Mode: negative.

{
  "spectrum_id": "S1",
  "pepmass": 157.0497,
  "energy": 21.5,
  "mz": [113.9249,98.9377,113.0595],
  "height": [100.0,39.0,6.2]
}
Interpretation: Reads as inorganic or metal-containing ion. Estimated probability 0.80. The spectrum may be mixed. It comes off at 10.0 min.

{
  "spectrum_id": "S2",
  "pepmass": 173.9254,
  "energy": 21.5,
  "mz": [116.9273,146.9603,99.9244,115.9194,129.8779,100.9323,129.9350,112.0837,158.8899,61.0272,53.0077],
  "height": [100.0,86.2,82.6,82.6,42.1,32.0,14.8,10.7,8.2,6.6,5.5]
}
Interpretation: Reads as inorganic or metal-containing ion. Estimated probability 0.80. It comes off at 10.0 min.

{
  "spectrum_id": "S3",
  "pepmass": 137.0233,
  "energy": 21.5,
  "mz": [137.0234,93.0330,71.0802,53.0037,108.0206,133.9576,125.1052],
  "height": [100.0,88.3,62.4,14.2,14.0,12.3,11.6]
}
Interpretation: Reads as inorganic or metal-containing ion. A better scan would help confirm this. Estimated probability 0.78. The spectrum may be mixed. It comes off at 10.0 min.

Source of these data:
Sample origin: Solanum lycopersicum
Acquired on: Thermo Q Exactive Plus Orbitrap
Strain: Moneymaker
Method: C30 reversed phase, negative mode
Treatment: hypoxia (48 h waterlogging)
Material: roots
Extract: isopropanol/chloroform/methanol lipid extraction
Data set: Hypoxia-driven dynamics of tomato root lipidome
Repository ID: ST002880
